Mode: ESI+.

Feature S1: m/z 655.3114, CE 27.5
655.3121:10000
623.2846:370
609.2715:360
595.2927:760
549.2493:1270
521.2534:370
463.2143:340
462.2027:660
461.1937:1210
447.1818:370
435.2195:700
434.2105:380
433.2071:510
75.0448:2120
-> Neutral losses: C2H6O to 609.2715. No formula scored well. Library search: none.

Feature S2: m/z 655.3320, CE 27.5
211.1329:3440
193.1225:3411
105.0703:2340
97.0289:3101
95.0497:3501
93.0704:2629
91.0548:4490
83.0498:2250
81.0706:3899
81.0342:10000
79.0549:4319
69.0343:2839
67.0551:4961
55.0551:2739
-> Ion formula probably C33H51O13+. (p = 0.81).
Peak formulas, by exact mass: 55.0551 = C4H7+; 67.0551 = C5H7+; 69.0343 = C4H5O+; 79.0549 = C6H7+; 81.0342 = C5H5O+; 81.0706 = C6H9+; 83.0498 = C5H7O+; 91.0548 = C7H7+; 93.0704 = C7H9+; 95.0497 = C6H7O+; 97.0289 = C5H5O2+; 105.0703 = C8H9+; 193.1225 = C12H17O2+; 211.1329 = C12H19O3+

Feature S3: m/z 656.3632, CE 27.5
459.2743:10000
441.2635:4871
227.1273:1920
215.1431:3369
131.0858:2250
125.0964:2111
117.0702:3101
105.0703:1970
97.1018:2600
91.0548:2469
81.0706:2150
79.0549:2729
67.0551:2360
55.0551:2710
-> Ion C33H54NO12+, likely [M+NH4]+ of C33H50O12; structure open. (p = 0.81).
Peak formulas, by exact mass: 55.0551 = C4H7+; 67.0551 = C5H7+; 79.0549 = C6H7+; 81.0706 = C6H9+; 91.0548 = C7H7+; 97.1018 = C7H13+; 105.0703 = C8H9+; 117.0702 = C9H9+; 125.0964 = C8H13O+; 131.0858 = C10H11+; 215.1431 = C15H19O+; 227.1273 = C12H19O4+; 459.2743 = C27H39O6+

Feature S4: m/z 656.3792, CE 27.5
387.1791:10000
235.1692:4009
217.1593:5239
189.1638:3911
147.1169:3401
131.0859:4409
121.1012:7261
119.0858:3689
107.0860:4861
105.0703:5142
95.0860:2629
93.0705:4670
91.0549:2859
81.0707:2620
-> Ion formula probably C37H54NO9+. (p = 0.84).
Peak formulas, by exact mass: 81.0707 = C6H9+; 91.0549 = C7H7+; 93.0705 = C7H9+; 95.0860 = C7H11+; 105.0703 = C8H9+; 107.0860 = C8H11+; 119.0858 = C9H11+; 121.1012 = C9H13+; 131.0859 = C10H11+; 147.1169 = C11H15+; 189.1638 = C14H21+; 217.1593 = C15H21O+; 235.1692 = C15H23O2+

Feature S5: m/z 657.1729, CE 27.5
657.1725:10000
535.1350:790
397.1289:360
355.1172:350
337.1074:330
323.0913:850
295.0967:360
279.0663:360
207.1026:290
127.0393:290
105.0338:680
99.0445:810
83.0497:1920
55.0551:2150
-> By mass alone: 127.0393 C6H7O3+, 99.0445 C5H7O2+, 83.0497 C5H7O+. No formula scored well. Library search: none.

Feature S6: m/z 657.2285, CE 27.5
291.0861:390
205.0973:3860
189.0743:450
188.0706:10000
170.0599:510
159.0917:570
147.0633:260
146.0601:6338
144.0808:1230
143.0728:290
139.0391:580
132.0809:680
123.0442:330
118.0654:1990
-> By mass alone: 159.0917 C10H11N2+, 144.0808 C10H10N+, 139.0391 C7H7O3+, 132.0809 C9H10N+, 118.0654 C8H8N+. No formula scored well. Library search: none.

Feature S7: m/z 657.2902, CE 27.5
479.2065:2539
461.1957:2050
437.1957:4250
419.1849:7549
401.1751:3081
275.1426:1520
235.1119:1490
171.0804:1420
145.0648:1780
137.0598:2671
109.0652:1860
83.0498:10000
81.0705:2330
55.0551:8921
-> [M+H]+ of C35H44O12; a weak lead is CC=C(C)C(=O)OC1CC2C(C)(C)OC3CC(=O)OC32CC2(O)CC(OC(C)=O)C34OC(C5C=C(C)C(=O)O5)C(C)C3CC3OC34C12 or something close to it. (p = 0.51).
Peak formulas, by exact mass: 55.0551 = C4H7+; 81.0705 = C6H9+; 83.0498 = C5H7O+; 109.0652 = C7H9O+; 137.0598 = C8H9O2+; 145.0648 = C10H9O+; 171.0804 = C12H11O+; 235.1119 = C17H15O+; 275.1426 = C20H19O+; 401.1751 = C26H25O4+; 419.1849 = C26H27O5+; 437.1957 = C26H29O6+; 461.1957 = C28H29O6+; 479.2065 = C28H31O7+
Structure candidates for C35H44O12 [M+H]+, most likely first: CC=C(C)C(=O)OC1CC2C(C)(C)OC3CC(=O)OC32CC2(O)CC(OC(C)=O)C34OC(C5C=C(C)C(=O)O5)C(C)C3CC3OC34C12 0.31; none of these 0.69

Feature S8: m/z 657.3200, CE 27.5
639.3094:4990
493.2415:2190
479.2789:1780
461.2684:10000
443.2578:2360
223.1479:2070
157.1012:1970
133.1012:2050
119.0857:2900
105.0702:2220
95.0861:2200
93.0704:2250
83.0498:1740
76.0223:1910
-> Neutral losses: H2O to 639.3094. By mass alone: 157.1012 C12H13+, 133.1012 C10H13+, 119.0857 C9H11+, 105.0702 C8H9+, 95.0861 C7H11+, 93.0704 C7H9+, 83.0498 C5H7O+. No formula scored well. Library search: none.

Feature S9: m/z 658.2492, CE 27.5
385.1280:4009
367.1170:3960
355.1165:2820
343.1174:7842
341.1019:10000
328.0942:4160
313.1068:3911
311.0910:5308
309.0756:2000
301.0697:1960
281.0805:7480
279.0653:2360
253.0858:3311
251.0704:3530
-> Ranked ion formulas (unconfirmed): C26H45NO16P+, score 0.17. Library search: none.

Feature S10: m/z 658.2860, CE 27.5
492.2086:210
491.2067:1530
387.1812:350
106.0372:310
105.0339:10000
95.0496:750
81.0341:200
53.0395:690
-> Ion formula probably C34H44NO12+. (p = 0.64).
Peak formulas, by exact mass: 53.0395 = C4H5+; 95.0496 = C6H7O+; 105.0339 = C7H5O+; 491.2067 = C29H31O7+

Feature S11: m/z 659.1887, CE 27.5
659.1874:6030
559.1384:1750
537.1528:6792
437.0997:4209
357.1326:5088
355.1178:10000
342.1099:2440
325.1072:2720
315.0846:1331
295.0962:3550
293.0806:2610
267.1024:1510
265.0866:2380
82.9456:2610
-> Ranked ion formulas (unconfirmed): C37H32NaO10+, score 0.34; C22H35N4O19+, score 0.13. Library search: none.

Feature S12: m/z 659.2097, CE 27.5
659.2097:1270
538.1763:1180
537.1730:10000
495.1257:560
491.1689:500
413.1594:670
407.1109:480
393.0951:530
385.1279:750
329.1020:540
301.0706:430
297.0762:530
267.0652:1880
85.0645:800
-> Ion formula probably C34H36NaO12+. (p = 0.60).
Peak formulas, by exact mass: 85.0645 = C5H9O+; 267.0652 = C16H11O4+; 297.0762 = C17H13O5+; 301.0706 = C16H13O6+; 329.1020 = C18H17O6+; 385.1279 = C21H21O7+; 393.0951 = C20H18NaO7+; 407.1109 = C21H20NaO7+; 413.1594 = C23H25O7+; 491.1689 = C26H28NaO8+; 495.1257 = C24H24NaO10+; 537.1730 = C27H30NaO10+; 659.2097 = C34H36NaO12+ precursor

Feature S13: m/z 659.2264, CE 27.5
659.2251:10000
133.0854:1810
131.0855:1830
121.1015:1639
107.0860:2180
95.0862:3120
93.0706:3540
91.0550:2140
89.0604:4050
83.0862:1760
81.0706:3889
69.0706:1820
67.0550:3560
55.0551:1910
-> By mass alone: 131.0855 C10H11+, 121.1015 C9H13+, 107.0860 C8H11+, 95.0862 C7H11+. No formula scored well. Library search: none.

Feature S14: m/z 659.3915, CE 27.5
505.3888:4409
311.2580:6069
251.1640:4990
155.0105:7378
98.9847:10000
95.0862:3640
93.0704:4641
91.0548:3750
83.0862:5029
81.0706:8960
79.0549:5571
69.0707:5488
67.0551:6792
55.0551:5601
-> Ion formula probably C34H60O10P+. (p = 0.56).
Peak formulas, by exact mass: 55.0551 = C4H7+; 67.0551 = C5H7+; 69.0707 = C5H9+; 79.0549 = C6H7+; 81.0706 = C6H9+; 83.0862 = C6H11+; 91.0548 = C7H7+; 93.0704 = C7H9+; 95.0862 = C7H11+; 98.9847 = H4O4P+; 155.0105 = C3H8O5P+; 251.1640 = C15H23O3+; 311.2580 = C19H35O3+; 505.3888 = C31H53O5+

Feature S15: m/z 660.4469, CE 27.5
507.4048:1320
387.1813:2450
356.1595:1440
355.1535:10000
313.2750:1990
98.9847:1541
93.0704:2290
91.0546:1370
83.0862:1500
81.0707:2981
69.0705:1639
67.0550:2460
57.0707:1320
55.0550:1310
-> Ion formula probably C38H62NO8+. (p = 0.63).
Peak formulas, by exact mass: 55.0550 = C4H7+; 57.0707 = C4H9+; 67.0550 = C5H7+; 69.0705 = C5H9+; 81.0707 = C6H9+; 83.0862 = C6H11+; 91.0546 = C7H7+; 93.0704 = C7H9+; 313.2750 = C19H37O3+; 355.1535 = C21H23O5+; 387.1813 = C22H27O6+; 507.4048 = C31H55O5+

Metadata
Source given for the study: Schisandra chinensis
Acquired on: Q Exactive
Dataset: Reference metabolome of Schisandra chinensis, several tissues, redundant spectra removed
